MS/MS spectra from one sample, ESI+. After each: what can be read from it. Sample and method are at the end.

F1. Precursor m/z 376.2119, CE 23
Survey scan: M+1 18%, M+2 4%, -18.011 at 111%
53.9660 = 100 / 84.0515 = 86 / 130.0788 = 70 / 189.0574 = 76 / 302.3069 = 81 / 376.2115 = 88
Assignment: Tentative composition C21H30NO5+. This ion alone may not settle the call. Some main peaks are unassigned, so the spectrum may be mixed. Eluted at 1353 s.

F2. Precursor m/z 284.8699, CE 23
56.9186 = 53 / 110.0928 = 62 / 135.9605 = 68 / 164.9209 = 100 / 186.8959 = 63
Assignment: Likely inorganic or metal-containing ion. The spectrum may be mixed. Eluted at 1354 s.

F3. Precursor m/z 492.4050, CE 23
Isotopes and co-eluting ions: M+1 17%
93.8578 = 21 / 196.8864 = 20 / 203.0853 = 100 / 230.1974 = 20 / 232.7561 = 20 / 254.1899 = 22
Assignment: Ranked ion formulas (unconfirmed): C30H54NO4+ (score 0.61, explains 45%). If right, neutral C30H53NO4, [M+H]+. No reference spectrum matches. Eluted at 1355 s.

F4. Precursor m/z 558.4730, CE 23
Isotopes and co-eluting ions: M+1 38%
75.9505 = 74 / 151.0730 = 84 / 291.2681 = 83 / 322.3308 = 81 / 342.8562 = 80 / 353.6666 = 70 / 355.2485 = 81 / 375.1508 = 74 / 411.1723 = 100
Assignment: Tentative composition C32H64NO6+. This scan alone may not settle the call. Some main peaks are unassigned, so the spectrum may be mixed. Eluted at 1368 s.

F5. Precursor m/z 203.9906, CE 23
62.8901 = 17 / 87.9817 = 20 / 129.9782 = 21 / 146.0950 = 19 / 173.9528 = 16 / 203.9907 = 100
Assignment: Likely inorganic or metal-containing ion. Eluted at 1370 s.

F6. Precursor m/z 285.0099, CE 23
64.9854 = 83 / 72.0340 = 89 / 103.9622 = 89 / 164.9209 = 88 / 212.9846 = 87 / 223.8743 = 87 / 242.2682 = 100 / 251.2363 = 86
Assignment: Likely inorganic or metal-containing ion. The spectrum may be mixed. Eluted at 1371 s.

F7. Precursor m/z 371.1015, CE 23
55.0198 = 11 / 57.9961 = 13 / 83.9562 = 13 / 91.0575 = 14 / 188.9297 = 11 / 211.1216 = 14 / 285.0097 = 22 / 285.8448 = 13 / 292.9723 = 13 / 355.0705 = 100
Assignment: Likely siloxane background ion. This scan alone may not settle the call. Eluted at 1372 s.

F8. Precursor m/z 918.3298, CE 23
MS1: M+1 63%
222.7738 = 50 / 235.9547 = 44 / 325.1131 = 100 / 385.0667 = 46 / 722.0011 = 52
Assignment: Tentative composition C33H60NO28+. Eluted at 1374 s.

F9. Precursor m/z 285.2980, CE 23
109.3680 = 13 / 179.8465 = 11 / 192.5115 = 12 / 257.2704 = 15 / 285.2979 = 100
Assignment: Tentative composition C18H38NO+. The selected precursor is its M+1 isotope peak. Eluted at 1375 s.

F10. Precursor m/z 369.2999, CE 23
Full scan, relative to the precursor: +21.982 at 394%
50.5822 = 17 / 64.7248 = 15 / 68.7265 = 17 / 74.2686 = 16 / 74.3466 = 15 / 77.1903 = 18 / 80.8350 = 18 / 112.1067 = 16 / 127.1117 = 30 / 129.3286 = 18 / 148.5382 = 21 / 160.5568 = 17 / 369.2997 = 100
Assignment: Tentative composition C22H41O4+. This scan alone may not settle the call. Some main peaks are unassigned, so the spectrum may be mixed. Eluted at 1379 s.

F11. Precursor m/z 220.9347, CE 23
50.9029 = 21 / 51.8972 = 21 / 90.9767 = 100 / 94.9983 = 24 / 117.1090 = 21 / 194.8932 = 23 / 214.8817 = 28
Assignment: Likely inorganic or metal-containing ion. The spectrum may be mixed. Eluted at 1383 s.

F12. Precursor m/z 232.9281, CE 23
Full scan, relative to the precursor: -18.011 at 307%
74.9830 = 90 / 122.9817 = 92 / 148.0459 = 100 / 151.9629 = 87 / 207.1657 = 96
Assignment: Tentative composition C5H3ClNaO5S+. This ion alone may not settle the call. Eluted at 1386 s.

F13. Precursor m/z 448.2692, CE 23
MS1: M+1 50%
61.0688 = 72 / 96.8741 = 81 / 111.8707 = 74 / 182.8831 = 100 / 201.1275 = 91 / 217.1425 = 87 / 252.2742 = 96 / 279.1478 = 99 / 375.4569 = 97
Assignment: Tentative composition C25H38NO6+. This scan alone may not settle the call. Some main peaks are unassigned, so the spectrum may be mixed. Eluted at 1390 s.

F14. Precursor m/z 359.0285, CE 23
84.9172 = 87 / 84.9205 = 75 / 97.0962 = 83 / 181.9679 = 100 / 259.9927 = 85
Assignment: Likely inorganic or metal-containing ion. The spectrum may be mixed. Eluted at 1392 s.

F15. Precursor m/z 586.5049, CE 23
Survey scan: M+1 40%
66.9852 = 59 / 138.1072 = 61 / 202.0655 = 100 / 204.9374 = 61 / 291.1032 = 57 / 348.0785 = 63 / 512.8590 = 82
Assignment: Tentative composition C34H68NO6+. This scan alone may not settle the call. Some main peaks are unassigned, so the spectrum may be mixed. Eluted at 1395 s.

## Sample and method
Sample origin: Homo sapiens
Mass spectrometer: Thermo Orbitrap Exploris 240
Preparation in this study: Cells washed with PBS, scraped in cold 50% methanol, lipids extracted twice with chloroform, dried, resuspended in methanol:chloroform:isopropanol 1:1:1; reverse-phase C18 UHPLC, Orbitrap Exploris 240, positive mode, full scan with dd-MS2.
Sample metadata: strain: HFF-hTERT fibroblasts; treatment: mock infection; time: 24 hours post infection; material: cultured fibroblast cells; chromatography: Reversed phase; Phenomenex Kinetex C18 (100 x 2.1mm,2.6um)
Study: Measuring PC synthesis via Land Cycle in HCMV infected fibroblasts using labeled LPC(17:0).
